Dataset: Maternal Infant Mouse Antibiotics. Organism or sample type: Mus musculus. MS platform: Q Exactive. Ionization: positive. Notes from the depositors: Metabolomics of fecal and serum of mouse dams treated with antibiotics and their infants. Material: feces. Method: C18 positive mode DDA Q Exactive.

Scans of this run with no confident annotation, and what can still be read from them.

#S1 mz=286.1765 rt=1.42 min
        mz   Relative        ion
    70.066      100.0   C4H8N+
   127.087       57.4 C6H11N2O+
   142.123       43.8 C8H16NO+
   155.082       38.5 C7H11N2O2+
   251.095       35.6
   115.087       30.2 C5H11N2O+
   264.873       23.5
   208.883       21.9
   233.085       17.4
    86.097       15.1  C5H12N+
   286.176       14.7 C13H24N3O4+ precursor
   236.878       14.4
   123.117       13.1   C9H15+
   113.060       12.9  C6H9O2+
   157.097       12.2 C7H13N2O2+
   116.071       11.0 C5H10NO2+
   175.108       10.9 C7H15N2O3+
   226.895       10.8
   229.155        9.7 C11H21N2O3+ (C2H3NO lost)
    81.070        8.9    C6H9+
   242.012        8.5
   169.061        7.3 C7H9N2O3+
   162.055        6.7
   269.150        5.0 C13H21N2O4+ (NH3 lost)
    95.049        4.9   C6H7O+
   144.138        4.7 C8H18NO+
   254.889        4.6
   141.128        4.6  C9H17O+
-> C13H24N3O4+; most likely C13H23N3O4 as [M+H]+. No structure assigned. Estimated probability 0.79.
Structure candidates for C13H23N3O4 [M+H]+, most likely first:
  Gly-Pro-Ile, CCC(C)C(NC(=O)C1CCCN1C(=O)CN)C(=O)O, p=32%
  Gly-Pro-Leu, CC(C)CC(NC(=O)C1CCCN1C(=O)CN)C(=O)O, p=12%
  Pro-Gly-Ile, CCC(C)C(NC(=O)CNC(=O)C1CCCN1)C(=O)O, p=4%
  other, p=52%

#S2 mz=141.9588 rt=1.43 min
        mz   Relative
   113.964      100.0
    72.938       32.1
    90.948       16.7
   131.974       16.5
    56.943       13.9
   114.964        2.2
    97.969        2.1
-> Reads as inorganic or metal-containing ion. Estimated probability 0.80.

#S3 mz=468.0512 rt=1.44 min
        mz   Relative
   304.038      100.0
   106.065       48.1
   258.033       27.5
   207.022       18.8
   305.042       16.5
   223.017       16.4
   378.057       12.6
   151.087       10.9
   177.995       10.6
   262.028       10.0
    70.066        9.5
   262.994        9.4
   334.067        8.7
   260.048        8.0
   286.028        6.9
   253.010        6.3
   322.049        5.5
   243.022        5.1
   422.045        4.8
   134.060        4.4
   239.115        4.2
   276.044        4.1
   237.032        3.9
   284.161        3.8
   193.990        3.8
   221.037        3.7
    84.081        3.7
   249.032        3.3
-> By mass alone: 151.087 C8H11N2O+, 106.065 C7H8N+, 70.066 C4H8N+. No confident formula. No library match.

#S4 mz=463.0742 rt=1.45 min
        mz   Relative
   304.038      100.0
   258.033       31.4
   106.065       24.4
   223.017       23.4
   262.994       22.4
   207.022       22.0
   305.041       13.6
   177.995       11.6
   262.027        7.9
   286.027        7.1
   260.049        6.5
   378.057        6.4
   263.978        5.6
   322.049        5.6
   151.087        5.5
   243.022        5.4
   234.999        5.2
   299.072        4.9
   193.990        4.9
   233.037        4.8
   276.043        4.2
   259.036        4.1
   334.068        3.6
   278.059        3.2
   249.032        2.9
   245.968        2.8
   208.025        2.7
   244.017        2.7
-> By mass alone: 151.087 C8H11N2O+, 106.065 C7H8N+. No confident formula. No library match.

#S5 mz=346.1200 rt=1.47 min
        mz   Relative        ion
   197.069      100.0 C10H10N2NaO+
   268.142       95.9 C14H19N3NaO+ (CH2O2S lost)
   149.060       51.9  C9H9O2+
   346.120       22.0 C15H21N3NaO3S+ precursor
    72.081       19.0  C4H10N+
    86.096       18.1  C5H12N+
   269.146       15.9
   226.053       15.3 C10H12NO3S+
    70.066       13.8   C4H8N+
   283.075       13.5
   172.040       12.6
   177.055       10.3 C10H9O3+
   116.071       10.0 C5H10NO2+
    85.029        9.5  C4H5O2+
    88.039        8.3 C3H6NO2+
   190.032        8.2 C10H8NOS+
    84.081        8.1  C5H10N+
   198.072        8.1
   105.034        7.6   C7H5O+
   155.118        7.1 C8H15N2O+
   143.118        6.7 C7H15N2O+
   152.071        6.5 C8H10NO2+
   329.113        6.1
   106.037        5.7 C3H5N3Na+
   311.071        5.5
   118.086        5.5 C5H12NO2+
    91.892        5.3
   207.101        5.3 C12H15O3+
-> [M+Na]+ of C15H21N3O3S; best candidate, uncertain: CC1(C)SC(CNC(=O)C(N)c2ccccc2)NC1C(=O)O. This ion alone may not settle the call. Estimated probability 0.66.

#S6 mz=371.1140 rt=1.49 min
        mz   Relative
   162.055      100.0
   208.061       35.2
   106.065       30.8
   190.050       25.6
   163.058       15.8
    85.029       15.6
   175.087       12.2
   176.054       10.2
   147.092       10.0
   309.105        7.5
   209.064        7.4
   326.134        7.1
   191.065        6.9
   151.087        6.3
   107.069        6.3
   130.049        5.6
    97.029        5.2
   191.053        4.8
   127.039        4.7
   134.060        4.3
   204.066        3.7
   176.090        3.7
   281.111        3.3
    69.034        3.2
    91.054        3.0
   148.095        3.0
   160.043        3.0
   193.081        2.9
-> By mass alone: 151.087 C8H11N2O+, 147.092 C9H11N2+, 106.065 C7H8N+, 97.029 C5H5O2+, 85.029 C4H5O2+. Ranked ion formulas (unconfirmed): C13H19N6O5S+ (score 0.25, explains 91%). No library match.

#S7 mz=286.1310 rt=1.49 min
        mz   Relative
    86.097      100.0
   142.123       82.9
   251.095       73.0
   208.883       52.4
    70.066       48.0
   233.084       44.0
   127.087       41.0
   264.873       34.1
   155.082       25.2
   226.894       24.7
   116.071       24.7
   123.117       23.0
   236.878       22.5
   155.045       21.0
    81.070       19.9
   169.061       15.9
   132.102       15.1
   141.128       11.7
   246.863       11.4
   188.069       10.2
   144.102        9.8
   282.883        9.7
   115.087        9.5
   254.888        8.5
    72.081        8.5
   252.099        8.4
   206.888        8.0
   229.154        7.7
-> Losses from the precursor: H2O + NH3 to 251.095. By mass alone: 155.082 C7H11N2O2+, 144.102 C7H14NO2+, 142.123 C8H16NO+, 141.128 C9H17O+, 132.102 C6H14NO2+, 127.087 C6H11N2O+, 123.117 C9H15+, 116.071 C5H10NO2+, 115.087 C5H11N2O+, 86.097 C5H12N+, 81.070 C6H9+, 72.081 C4H10N+, 70.066 C4H8N+. Often a marker: 86.097 (leucine or isoleucine immonium), 70.066 (proline immonium); isomers are possible. No confident formula. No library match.

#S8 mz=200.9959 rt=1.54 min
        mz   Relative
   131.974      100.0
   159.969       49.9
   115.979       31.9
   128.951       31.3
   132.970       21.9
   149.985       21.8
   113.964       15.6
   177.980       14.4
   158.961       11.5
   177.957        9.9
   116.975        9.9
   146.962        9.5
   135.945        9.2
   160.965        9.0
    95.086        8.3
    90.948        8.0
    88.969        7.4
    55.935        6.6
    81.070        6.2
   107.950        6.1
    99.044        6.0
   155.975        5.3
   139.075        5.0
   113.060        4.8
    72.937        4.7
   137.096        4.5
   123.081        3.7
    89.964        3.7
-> Reads as inorganic or metal-containing ion. Estimated probability 0.80.

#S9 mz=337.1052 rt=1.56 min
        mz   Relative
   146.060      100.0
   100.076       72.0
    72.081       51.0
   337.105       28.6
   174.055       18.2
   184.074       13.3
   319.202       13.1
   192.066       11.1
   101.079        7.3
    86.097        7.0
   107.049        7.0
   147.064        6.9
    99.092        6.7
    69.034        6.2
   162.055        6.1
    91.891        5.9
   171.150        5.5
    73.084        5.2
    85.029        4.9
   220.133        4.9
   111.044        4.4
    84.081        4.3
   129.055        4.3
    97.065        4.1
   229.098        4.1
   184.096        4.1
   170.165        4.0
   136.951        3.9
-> Tentative composition C15H22KO6+. This ion alone may not settle the call. Some main peaks are unassigned, so the spectrum may be mixed.

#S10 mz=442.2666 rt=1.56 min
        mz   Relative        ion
   213.124      100.0 C10H17N2O3+
    70.066       41.9   C4H8N+
   214.127       13.0
   185.081       10.0 C9H13O4+
   116.071        9.6 C5H10NO2+
   141.102        5.3 C7H13N2O+
   284.160        3.6
   169.097        3.2
    72.081        2.6
   131.844        2.6
   268.133        2.6
   364.199        2.5
   150.092        2.4
   145.135        2.3
   221.072        2.2
-> Tentative composition C20H36N5O6+. Estimated probability 0.72.

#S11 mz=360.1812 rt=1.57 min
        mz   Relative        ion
   163.076      100.0 C10H11O2+
   105.034       38.9   C7H5O+
   164.079       12.2
   230.043        3.5
   106.037        2.7
    86.097        2.0
-> [M+NH4]+ of C20H22O5; best candidate, uncertain: Di(propylene glycol) dibenzoate, CC(COCC(C)OC(=O)c1ccccc1)OC(=O)c1ccccc1. Likely class: Benzene and substituted derivatives. Estimated probability 0.63.
Structure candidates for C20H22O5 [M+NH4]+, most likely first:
  Di(propylene glycol) dibenzoate, CC(COCC(C)OC(=O)c1ccccc1)OC(=O)c1ccccc1, p=63%
  2-(2-benzoyloxypropoxy)propyl benzoate, CC(COC(=O)c1ccccc1)OCC(C)OC(=O)c1ccccc1, p=14%
  2-(1-benzoyloxypropan-2-yloxy)propyl benzoate, CC(COC(=O)c1ccccc1)OC(C)COC(=O)c1ccccc1, p=6%
  3-(3-benzoyloxypropoxy)propyl benzoate, O=C(OCCCOCCCOC(=O)c1ccccc1)c1ccccc1, p=4%
  other, p=13%

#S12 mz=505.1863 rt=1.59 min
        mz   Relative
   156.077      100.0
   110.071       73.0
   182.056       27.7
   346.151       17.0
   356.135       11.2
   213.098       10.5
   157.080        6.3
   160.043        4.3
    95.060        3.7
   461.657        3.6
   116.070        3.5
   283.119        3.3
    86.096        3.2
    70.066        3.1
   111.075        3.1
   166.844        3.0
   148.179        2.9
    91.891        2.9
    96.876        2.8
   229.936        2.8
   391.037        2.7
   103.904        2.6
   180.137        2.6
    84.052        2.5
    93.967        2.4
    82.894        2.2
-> By mass alone: 156.077 C6H10N3O2+, 110.071 C5H8N3+. Often a marker: 110.071 (histidine immonium); isomers are possible. No confident formula. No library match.

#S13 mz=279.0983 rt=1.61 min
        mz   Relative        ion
   149.075      100.0
   202.050       47.4 C11H8NO3+ (C2H7NO2 lost)
   146.060       41.7  C9H8NO+
   261.087       39.5 C13H13N2O4+ (H2O lost)
   174.055       33.1 C10H8NO2+
   149.024       32.7  C8H5O3+
   215.082       30.0 C12H11N2O2+ (CH2O2 + H2O lost)
   102.037       29.5
   262.071       26.0 C13H12NO5+ (NH3 lost)
   261.127       24.5
   162.055       24.4 C9H8NO2+
   131.064       23.1
   220.061       20.7 C11H10NO4+ (C2H5NO lost)
   244.060       16.5 C13H10NO4+ (H2O + NH3 lost)
   132.048       12.7
   216.066       11.1 C12H10NO3+ (CH5NO2 lost)
    78.037       10.7
   176.071       10.7 C10H10NO2+
   188.034       10.1 C10H6NO3+ (C3H9NO2 lost)
   262.091        7.5
   177.055        7.5 C10H9O3+
   192.065        6.9 C10H10NO3+ (C3H5NO2 lost)
   260.103        6.1
   200.071        5.6 C12H10NO2+ (CH5NO3 lost)
   150.078        5.3
    72.081        5.3  C4H10N+
    57.070        5.2    C4H9+
   147.063        4.8
-> C13H15N2O5+; most likely C13H14N2O5 as [M+H]+. No structure assigned. Likely class: Carboxylic acids and derivatives. This scan alone may not settle the call. Estimated probability 0.85.

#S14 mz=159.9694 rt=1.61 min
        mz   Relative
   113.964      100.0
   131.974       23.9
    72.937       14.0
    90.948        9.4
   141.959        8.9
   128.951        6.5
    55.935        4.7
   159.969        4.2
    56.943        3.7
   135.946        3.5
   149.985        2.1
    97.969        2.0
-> Reads as inorganic or metal-containing ion. Estimated probability 0.80.

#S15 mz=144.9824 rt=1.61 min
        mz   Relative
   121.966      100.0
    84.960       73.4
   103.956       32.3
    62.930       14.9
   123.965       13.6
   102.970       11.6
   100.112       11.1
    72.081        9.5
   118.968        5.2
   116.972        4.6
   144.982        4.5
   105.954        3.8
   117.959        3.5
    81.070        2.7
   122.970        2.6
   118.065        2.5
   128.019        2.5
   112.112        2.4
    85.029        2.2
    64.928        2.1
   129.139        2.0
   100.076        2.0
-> Reads as inorganic or metal-containing ion. Estimated probability 0.80.

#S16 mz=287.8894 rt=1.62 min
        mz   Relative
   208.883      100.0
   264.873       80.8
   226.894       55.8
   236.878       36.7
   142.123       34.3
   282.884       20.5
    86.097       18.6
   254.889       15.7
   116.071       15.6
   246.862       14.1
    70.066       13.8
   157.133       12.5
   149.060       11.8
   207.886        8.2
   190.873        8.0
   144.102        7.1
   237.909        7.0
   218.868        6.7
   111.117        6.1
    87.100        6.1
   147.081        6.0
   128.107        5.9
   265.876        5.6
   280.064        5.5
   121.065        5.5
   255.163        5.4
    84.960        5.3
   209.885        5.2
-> Reads as inorganic or metal-containing ion. Estimated probability 0.80.

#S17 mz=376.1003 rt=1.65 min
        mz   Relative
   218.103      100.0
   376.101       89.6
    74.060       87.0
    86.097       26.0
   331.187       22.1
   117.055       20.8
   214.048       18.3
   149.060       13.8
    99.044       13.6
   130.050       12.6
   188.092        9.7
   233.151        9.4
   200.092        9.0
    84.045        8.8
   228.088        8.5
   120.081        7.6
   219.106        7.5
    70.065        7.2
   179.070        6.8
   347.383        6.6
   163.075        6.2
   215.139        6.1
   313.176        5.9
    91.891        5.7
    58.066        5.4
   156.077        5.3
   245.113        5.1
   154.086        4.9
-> Losses from the precursor: C6H10O5 to 214.048. By mass alone: 156.077 C6H10N3O2+, 130.050 C5H8NO3+, 120.081 C8H10N+, 117.055 C5H9O3+, 99.044 C5H7O2+, 86.097 C5H12N+, 84.045 C4H6NO+, 74.060 C3H8NO+, 70.065 C4H8N+, 58.066 C3H8N+. Often a marker: 86.097 (leucine or isoleucine immonium); isomers are possible. Ranked ion formulas (unconfirmed): C14H22N3O5S2+ (score 0.20, explains 91%); C16H19NNaO8+ (score 0.17, explains 84%); C13H23KNO9+ (score 0.10, explains 84%). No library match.

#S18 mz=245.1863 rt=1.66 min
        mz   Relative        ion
    86.097      100.0  C5H12N+
    85.029       24.1  C4H5O2+
    87.100        5.2
   187.097        4.9
   245.186        4.7 C12H25N2O3+ precursor
    69.070        4.6    C5H9+
   132.102        3.8
    60.081        3.2
   156.081        2.3
-> [M+H]+ of C12H24N2O3; a weak lead is Leucylleucine, CC(C)CC(N)C(=O)NC(CC(C)C)C(=O)O or something close to it. Estimated probability 0.56.
Structure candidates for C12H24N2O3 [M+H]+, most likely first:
  Leucylleucine, CC(C)CC(N)C(=O)NC(CC(C)C)C(=O)O, p=56%
  H-Leu-Ile-OH, CCC(C)C(NC(=O)C(N)CC(C)C)C(=O)O, p=5%
  H-Ile-Leu-OH, CCC(C)C(N)C(=O)NC(CC(C)C)C(=O)O, p=4%
  Isoleucylisoleucine, CCC(C)C(N)C(=O)NC(C(=O)O)C(C)CC, p=3%
  other, p=32%

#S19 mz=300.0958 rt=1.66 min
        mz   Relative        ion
   300.096      100.0 C13H15N3NaO4+ precursor
    70.066       18.1   C4H8N+
    86.097       10.1  C5H12N+
   197.129        7.2
   116.071        7.2 C5H10NO2+
    89.060        6.0  C4H9O2+
   163.075        6.0 C10H11O2+
   141.102        4.7 C7H13N2O+
   169.097        4.3 C8H13N2O2+
   129.066        3.7 C5H9N2O2+
    84.045        3.2  C4H6NO+
   105.034        3.2   C7H5O+
    97.029        2.7  C5H5O2+
   157.134        2.5
   230.043        2.5 C10H9NNaO4+ (C3H6N2 lost)
   236.878        2.4
   133.086        2.2
   171.056        1.9 C10H7N2O+
   121.065        1.9   C8H9O+
   172.006        1.6
    84.081        1.6  C5H10N+
   177.189        1.6
   203.139        1.6
    73.029        1.6  C3H5O2+
   214.946        1.6
   101.993        1.6
    83.086        1.5   C6H11+
   250.920        1.5
-> C13H15N3NaO4+; most likely C13H15N3O4 as [M+Na]+. No structure assigned. This ion alone may not settle the call. Estimated probability 0.80.
